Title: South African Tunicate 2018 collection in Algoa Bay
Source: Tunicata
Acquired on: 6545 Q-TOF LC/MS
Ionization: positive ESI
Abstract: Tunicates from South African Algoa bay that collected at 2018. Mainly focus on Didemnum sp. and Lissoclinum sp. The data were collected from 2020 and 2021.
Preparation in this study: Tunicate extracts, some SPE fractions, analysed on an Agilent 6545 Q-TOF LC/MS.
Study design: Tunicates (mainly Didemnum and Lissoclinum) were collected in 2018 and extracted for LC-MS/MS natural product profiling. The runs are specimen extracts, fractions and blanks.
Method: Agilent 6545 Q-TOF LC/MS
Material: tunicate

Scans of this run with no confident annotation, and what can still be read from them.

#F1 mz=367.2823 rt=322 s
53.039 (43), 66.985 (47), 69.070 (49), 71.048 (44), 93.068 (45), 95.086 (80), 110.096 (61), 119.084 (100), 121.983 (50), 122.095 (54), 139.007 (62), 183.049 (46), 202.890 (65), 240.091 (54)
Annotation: Fragments with one fitting formula: 110.096 C7H12N+, 95.086 C7H11+, 69.070 C5H9+, 53.039 C4H5+.

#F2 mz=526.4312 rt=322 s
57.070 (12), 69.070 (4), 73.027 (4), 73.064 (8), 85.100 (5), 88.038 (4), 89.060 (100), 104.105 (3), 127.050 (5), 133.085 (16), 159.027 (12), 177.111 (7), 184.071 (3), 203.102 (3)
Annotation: Tentative composition C27H60NO8+.
Peak formulas, by exact mass: 57.070 C4H9+; 73.064 C4H9O+; 85.100 C6H13+

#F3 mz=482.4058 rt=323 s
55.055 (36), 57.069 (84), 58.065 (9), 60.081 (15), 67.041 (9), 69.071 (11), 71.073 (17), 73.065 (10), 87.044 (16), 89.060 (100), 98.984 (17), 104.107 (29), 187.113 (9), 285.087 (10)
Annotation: Composition C25H56NO7+; not identified further. Likely class: Organooxygen compounds. This scan alone may not settle the call.
Peak formulas, by exact mass: 55.055 C4H7+; 57.069 C4H9+; 69.071 C5H9+; 73.065 C4H9O+; 87.044 C4H7O2+

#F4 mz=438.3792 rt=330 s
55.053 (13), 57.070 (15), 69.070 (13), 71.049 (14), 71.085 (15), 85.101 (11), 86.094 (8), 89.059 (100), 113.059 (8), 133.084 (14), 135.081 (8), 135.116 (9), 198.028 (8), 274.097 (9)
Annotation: Tentative composition C23H52NO6+.
Possible structures for C23H48O6 [M+NH4]+ (probability): 2-[2-[2-[2-(2-tridecoxyethoxy)ethoxy]ethoxy]ethoxy]ethanol, CCCCCCCCCCCCCOCCOCCOCCOCCOCCO 0.20; something else 0.80
Peak formulas, by exact mass: 55.053 C4H7+; 57.070 C4H9+; 69.070 C5H9+; 71.049 C4H7O+; 71.085 C5H11+; 85.101 C6H13+; 135.081 C9H11O+; 135.116 C10H15+

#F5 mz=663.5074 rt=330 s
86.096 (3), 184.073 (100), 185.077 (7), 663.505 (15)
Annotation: Tentatively the lipid SM 30:1;O3 (C35H71N2O7P, [M+H]+). Another ion of the same compound would help confirm this.
Peak formulas, by exact mass: 184.073 C5H15NO4P+; 663.505 C35H72N2O7P+ (precursor)

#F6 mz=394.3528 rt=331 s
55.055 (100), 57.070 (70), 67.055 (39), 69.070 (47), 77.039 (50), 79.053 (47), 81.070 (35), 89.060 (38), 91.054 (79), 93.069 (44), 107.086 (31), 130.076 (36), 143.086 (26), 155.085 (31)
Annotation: Ion C21H48NO5+, likely [M+NH4]+ of C21H44O5; structure open. Likely class: Organooxygen compounds. This scan alone may not settle the call.
Possible structures for C21H44O5 [M+NH4]+ (probability): 2-[2-[2-(2-tridecoxyethoxy)ethoxy]ethoxy]ethanol, CCCCCCCCCCCCCOCCOCCOCCOCCO 0.12; 2-[2-[2-(2-tridecan-7-yloxyethoxy)ethoxy]ethoxy]ethanol, CCCCCCC(CCCCCC)OCCOCCOCCOCCO 0.06; CCCCCCCCCCCC(C)OCCOCCOCCOCCO (in silico) 0.04; something else 0.78
Peak formulas, by exact mass: 55.055 C4H7+; 57.070 C4H9+; 67.055 C5H7+; 69.070 C5H9+; 77.039 C6H5+; 79.053 C6H7+; 81.070 C6H9+; 91.054 C7H7+; 107.086 C8H11+

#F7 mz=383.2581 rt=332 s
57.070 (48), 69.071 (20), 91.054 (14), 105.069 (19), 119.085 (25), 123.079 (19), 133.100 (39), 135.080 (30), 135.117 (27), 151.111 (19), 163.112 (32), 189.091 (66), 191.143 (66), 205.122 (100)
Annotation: Tentative composition C25H35O3+.
Possible structures for C25H34O3 [M+H]+ (probability): Anhydroophiobolin A, CC(C)=CC1CC(C)C2(CCC3(C)CC4C(C)=CC(=O)C4C(C=O)=CCC32)O1 0.29; bis(4-hydroxy-2-propan-2-yl-3-propylphenyl)methanone, CCCc1c(O)ccc(C(=O)c2ccc(O)c(CCC)c2C(C)C)c1C(C)C 0.03; something else 0.68
Peak formulas, by exact mass: 57.070 C4H9+; 69.071 C5H9+; 91.054 C7H7+; 105.069 C8H9+; 119.085 C9H11+; 135.080 C9H11O+; 135.117 C10H15+; 151.111 C10H15O+; 163.112 C11H15O+; 189.091 C12H13O2+; 191.143 C13H19O+; 205.122 C13H17O2+

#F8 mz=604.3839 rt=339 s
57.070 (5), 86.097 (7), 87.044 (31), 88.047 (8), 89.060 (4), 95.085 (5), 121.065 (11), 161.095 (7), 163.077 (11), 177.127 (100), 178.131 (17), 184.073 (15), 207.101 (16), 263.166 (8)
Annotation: Ion C34H54NO8+, likely [M+NH4]+ of C34H50O8; structure open. Likely class: Benzene and substituted derivatives.
Possible structures for C34H50O8 [M+NH4]+ (probability): Cc1cc(CCC(=O)OCCOCCOCCOC(=O)CCc2cc(C)c(O)c(C(C)(C)C)c2)cc(C(C)(C)C)c1O 0.30; Cc1cc(O)c(C(C)(C)C)cc1CCC(=O)OCCOCCOCCOC(=O)CCc1cc(C(C)(C)C)c(O)cc1C 0.03; CCCCc1cc(CCC(=O)OCCOCCOCCOC(=O)CCc2cc(C)c(O)c(CCCC)c2)cc(C)c1O 0.03; something else 0.64
Peak formulas, by exact mass: 57.070 C4H9+; 87.044 C4H7O2+; 95.085 C7H11+; 121.065 C8H9O+; 161.095 C11H13O+; 177.127 C12H17O+; 184.073 C9H12O4+•; 207.101 C12H15O3+

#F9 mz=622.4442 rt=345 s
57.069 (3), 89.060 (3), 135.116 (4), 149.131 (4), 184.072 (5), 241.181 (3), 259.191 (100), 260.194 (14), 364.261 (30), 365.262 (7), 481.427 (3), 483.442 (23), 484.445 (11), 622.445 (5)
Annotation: Tentatively the lipid PE O-27:1;O (C32H64NO8P, [M+H]+).
Peak formulas, by exact mass: 259.191 C14H27O4+; 364.261 C18H39NO4P+; 483.442 C30H59O4+; 622.445 C32H65NO8P+ (precursor)

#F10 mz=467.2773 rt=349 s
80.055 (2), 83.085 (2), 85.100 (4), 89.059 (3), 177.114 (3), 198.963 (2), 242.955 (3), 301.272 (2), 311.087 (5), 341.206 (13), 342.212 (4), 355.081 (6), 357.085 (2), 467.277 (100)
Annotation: Tentative composition C25H35N6O3+. This scan alone may not settle the call.

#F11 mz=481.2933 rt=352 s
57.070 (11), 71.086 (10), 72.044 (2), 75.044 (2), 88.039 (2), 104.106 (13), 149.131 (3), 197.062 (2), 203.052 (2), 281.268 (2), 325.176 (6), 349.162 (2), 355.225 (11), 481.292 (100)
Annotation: Fragments with one fitting formula: 104.106 C5H14NO+, 88.039 C3H6NO2+, 75.044 C3H7O2+, 72.044 C3H6NO+, 71.086 C5H11+, 57.070 C4H9+.

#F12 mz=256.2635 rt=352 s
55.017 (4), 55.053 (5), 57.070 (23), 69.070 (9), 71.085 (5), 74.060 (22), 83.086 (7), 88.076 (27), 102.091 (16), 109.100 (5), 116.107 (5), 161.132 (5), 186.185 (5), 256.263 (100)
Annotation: [M+H]+ of C16H33NO; probably Palmitamide, CCCCCCCCCCCCCCCC(N)=O or a near isomer. Likely class: Fatty Acyls.
Possible structures for C16H33NO [M+H]+ (probability): Palmitamide, CCCCCCCCCCCCCCCC(N)=O 0.83; something else 0.17
Peak formulas, by exact mass: 55.017 C3H3O+; 55.053 C4H7+; 57.070 C4H9+; 69.070 C5H9+; 71.085 C5H11+; 74.060 C3H8NO+; 83.086 C6H11+; 88.076 C4H10NO+; 102.091 C5H12NO+; 116.107 C6H14NO+; 186.185 C11H24NO+ (C5H10 lost); 256.263 C16H34NO+ (precursor)

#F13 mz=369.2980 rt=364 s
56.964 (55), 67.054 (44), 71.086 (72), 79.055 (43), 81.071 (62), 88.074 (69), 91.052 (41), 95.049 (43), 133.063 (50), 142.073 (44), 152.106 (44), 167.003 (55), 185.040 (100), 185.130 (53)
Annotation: Fragments with one fitting formula: 79.055 C6H7+, 71.086 C5H11+, 67.054 C5H7+.

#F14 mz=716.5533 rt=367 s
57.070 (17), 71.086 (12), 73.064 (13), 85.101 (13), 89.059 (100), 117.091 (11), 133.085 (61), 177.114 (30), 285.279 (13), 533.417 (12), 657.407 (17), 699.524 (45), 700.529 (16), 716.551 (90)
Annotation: Tentative composition C36H78NO12+.
Peak formulas, by exact mass: 57.070 C4H9+; 71.086 C5H11+; 73.064 C4H9O+; 85.101 C6H13+; 89.059 C4H9O2+; 117.091 C6H13O2+; 133.085 C6H13O3+; 177.114 C11H15NO+•; 285.279 C18H37O2+; 699.524 C36H75O12+ (NH3 lost); 716.551 C36H78NO12+ (precursor)

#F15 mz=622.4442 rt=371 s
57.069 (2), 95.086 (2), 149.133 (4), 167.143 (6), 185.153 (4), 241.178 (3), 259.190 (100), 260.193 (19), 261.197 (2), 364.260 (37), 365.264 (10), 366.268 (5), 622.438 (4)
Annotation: Tentatively the lipid PE O-27:1;O (C32H64NO8P, [M+H]+).
Peak formulas, by exact mass: 149.133 C11H17+; 167.143 C11H19O+; 259.190 C14H27O4+; 364.260 C18H39NO4P+; 622.438 C32H65NO8P+ (precursor)

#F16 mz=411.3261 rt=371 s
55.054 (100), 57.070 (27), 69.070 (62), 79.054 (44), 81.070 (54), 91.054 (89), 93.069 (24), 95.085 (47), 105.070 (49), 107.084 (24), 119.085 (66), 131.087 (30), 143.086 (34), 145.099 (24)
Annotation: Tentative composition C28H43O2+.
Peak formulas, by exact mass: 55.054 C4H7+; 57.070 C4H9+; 69.070 C5H9+; 79.054 C6H7+; 81.070 C6H9+; 91.054 C7H7+; 93.069 C7H9+; 95.085 C7H11+; 105.070 C8H9+; 119.085 C9H11+; 143.086 C11H11+

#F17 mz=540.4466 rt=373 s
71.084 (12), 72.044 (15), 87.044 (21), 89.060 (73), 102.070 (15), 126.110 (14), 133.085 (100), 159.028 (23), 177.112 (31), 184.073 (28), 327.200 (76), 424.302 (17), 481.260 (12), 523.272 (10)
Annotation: Ion C28H62NO8+, likely [M+NH4]+ of C28H58O8; structure open. Likely class: Organooxygen compounds.
Possible structures for C28H58O8 [M+NH4]+ (probability): CCCCCCCCCCCCCCOCCOCCOCCOCCOCCOCCOCCO 0.38; something else 0.62
Peak formulas, by exact mass: 87.044 C4H7O2+; 159.028 C6H7O5+; 184.073 C9H12O4+•; 327.200 C14H31O8+

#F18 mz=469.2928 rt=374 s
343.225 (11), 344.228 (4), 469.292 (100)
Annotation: Tentative composition C27H42NaO5+.
Peak formulas, by exact mass: 343.225 C20H32NaO3+; 469.292 C27H42NaO5+ (precursor)

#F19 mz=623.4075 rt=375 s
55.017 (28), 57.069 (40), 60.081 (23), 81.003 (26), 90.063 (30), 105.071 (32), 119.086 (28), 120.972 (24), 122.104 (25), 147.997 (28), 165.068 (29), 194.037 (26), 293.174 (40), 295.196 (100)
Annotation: Fragments with one fitting formula: 119.086 C9H11+, 105.071 C8H9+, 60.081 C3H10N+, 57.069 C4H9+.

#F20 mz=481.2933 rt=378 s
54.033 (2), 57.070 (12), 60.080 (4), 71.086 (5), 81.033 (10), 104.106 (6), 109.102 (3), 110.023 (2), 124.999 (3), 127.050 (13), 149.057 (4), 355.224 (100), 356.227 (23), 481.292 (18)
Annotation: Ion C28H42NaO5+, likely [M+Na]+ of C28H42O5; structure open.
Possible structures for C28H42O5 [M+Na]+ (probability): Chaxine B, CC(C)C(C)C=CC(C)C1CCC2C(=CC(=O)OC3(C)CCC(O)CC3=O)C(=O)CCC21C 0.30; CC(C)C(C)C=CC(C)C1CCC2C(=CC(=O)OC3CCC(C)(O)C(=O)C3)C(=O)CCC21C 0.03; something else 0.67
Peak formulas, by exact mass: 57.070 C4H9+; 71.086 C5H11+; 81.033 C5H5O+; 355.224 C21H32NaO3+; 481.292 C28H42NaO5+ (precursor)

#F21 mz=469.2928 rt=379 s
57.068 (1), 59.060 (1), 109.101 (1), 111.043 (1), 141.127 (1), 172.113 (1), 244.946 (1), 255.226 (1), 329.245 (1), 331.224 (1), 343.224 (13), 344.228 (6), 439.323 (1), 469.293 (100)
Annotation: Tentative composition C27H42NaO5+.
Possible structures for C27H42O5 [M+Na]+ (probability): CC(C)CCCC(C)C1CCC2C(=CC(=O)OC3(C)CCC(O)CC3=O)C(=O)CCC21C 0.08; trihydroxy-24-oxocalciol, C=C1C(=CC=C2CCCC3(C)C2CCC3C(C)CC(O)C(=O)C(C)(C)O)CC(O)CC1O 0.04; something else 0.88
Peak formulas, by exact mass: 109.101 C8H13+; 141.127 C9H17O+; 329.245 C20H34NaO2+; 331.224 C19H32NaO3+; 343.224 C20H32NaO3+; 469.293 C27H42NaO5+ (precursor)

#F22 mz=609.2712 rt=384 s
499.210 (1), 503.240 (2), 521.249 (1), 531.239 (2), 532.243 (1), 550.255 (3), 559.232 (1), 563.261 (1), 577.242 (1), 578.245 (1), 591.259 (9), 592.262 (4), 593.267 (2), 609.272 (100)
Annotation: Tentative composition C35H37N4O6+. Likely class: Tetrapyrroles and derivatives.
Peak formulas, by exact mass: 499.210 C31H31O6+; 503.240 C31H35O6+; 531.239 C33H31N4O3+ (C2H6O3 lost); 532.243 C30H34N3O6+ (C5H3N lost); 559.232 C34H31N4O4+ (CH6O2 lost); 577.242 C34H33N4O5+ (CH4O lost); 591.259 C35H35N4O5+ (H2O lost); 609.272 C35H37N4O6+ (precursor)

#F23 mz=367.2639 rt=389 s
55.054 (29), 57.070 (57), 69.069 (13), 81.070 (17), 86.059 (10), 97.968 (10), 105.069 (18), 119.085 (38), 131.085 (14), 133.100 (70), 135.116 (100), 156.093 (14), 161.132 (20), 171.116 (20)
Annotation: Tentative composition C25H35O2+. This scan alone may not settle the call.
Peak formulas, by exact mass: 55.054 C4H7+; 57.070 C4H9+; 69.069 C5H9+; 81.070 C6H9+; 105.069 C8H9+; 119.085 C9H11+; 131.085 C10H11+; 133.100 C10H13+; 135.116 C10H15+; 156.093 C12H12+•; 161.132 C12H17+; 171.116 C13H15+

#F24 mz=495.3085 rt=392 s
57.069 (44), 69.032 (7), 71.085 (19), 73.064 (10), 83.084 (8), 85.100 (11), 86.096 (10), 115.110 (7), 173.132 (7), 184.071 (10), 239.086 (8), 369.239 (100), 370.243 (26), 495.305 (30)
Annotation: Fragments with one fitting formula: 173.132 C13H17+, 86.096 C5H12N+, 85.100 C6H13+, 71.085 C5H11+, 57.069 C4H9+.

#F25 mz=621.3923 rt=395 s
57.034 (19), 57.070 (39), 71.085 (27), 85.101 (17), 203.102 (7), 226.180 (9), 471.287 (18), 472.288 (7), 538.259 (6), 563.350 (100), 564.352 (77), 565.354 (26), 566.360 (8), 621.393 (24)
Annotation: Tentative composition C40H54NaO4+. Another ion of the same compound would help confirm this.
Peak formulas, by exact mass: 57.034 C3H5O+; 57.070 C4H9+; 71.085 C5H11+; 85.101 C6H13+; 621.393 C40H54NaO4+ (precursor)

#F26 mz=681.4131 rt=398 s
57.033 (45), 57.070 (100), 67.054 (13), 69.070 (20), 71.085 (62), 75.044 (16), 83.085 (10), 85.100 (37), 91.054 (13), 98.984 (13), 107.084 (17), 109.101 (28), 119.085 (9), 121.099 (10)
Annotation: Tentative composition C42H58NaO6+. This scan alone may not settle the call.
Possible structures for C42H58O6 [M+Na]+ (probability): Fucoxanthin, CC(=O)OC1CC(C)(C)C(=C=CC(C)=CC=CC(C)=CC=CC=C(C)C=CC=C(C)C(=O)CC23OC2(C)CC(O)CC3(C)C)C(C)(O)C1 0.14; something else 0.86
Peak formulas, by exact mass: 57.033 C3H5O+; 57.070 C4H9+; 67.054 C5H7+; 69.070 C5H9+; 71.085 C5H11+; 75.044 C3H7O2+; 83.085 C6H11+; 85.100 C6H13+; 91.054 C7H7+; 109.101 C8H13+; 119.085 C9H11+

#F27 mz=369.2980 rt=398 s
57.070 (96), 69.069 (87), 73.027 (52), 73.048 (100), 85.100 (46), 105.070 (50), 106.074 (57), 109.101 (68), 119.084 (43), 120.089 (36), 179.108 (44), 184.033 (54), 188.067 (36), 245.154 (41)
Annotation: Tentative composition C20H42NaO4+. Another ion of the same compound would help confirm this.

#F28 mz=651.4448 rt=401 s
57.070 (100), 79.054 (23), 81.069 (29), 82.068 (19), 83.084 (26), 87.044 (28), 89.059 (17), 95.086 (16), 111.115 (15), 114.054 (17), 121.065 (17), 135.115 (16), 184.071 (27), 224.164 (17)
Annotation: Fragments with one fitting formula: 121.065 C8H9O+, 114.054 C5H8NO2+, 95.086 C7H11+, 89.059 C4H9O2+, 87.044 C4H7O2+, 79.054 C6H7+, 57.070 C4H9+.

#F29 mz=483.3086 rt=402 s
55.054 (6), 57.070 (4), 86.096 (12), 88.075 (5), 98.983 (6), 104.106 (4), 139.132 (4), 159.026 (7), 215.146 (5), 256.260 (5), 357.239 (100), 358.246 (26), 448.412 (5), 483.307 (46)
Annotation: Fragments with one fitting formula: 86.096 C5H12N+, 55.054 C4H7+.
